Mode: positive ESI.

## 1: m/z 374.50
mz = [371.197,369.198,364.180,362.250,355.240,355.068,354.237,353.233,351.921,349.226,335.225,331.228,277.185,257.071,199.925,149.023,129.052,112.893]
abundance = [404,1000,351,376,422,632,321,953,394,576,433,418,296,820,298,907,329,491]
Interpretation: Reads as siloxane background ion. A better scan would help confirm this. Confidence 0.93. tR 742 s.

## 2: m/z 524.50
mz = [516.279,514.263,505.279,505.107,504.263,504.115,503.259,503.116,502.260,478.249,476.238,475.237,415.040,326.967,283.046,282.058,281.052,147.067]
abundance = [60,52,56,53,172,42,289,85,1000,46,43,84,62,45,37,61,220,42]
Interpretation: Reads as siloxane background ion. A better scan would help confirm this. Confidence 0.93. tR 742 s.

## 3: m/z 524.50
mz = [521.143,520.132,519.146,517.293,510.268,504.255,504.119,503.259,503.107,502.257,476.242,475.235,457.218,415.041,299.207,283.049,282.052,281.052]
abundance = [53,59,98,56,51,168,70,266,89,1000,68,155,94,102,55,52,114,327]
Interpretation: Reads as siloxane background ion. A better scan would help confirm this. Confidence 0.93. tR 741 s.

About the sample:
Organism: Homo sapiens
Instrument: TripleTOF 5600+
Study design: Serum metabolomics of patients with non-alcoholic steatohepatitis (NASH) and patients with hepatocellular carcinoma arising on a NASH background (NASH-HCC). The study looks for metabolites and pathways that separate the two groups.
This injection: material: serum; method: SWATH positive mode; clinical group: NASH without carcinoma
Study: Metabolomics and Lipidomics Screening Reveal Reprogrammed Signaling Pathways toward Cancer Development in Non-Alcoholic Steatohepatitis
Keywords: NASH, HCC, Cancer, Metabolomics
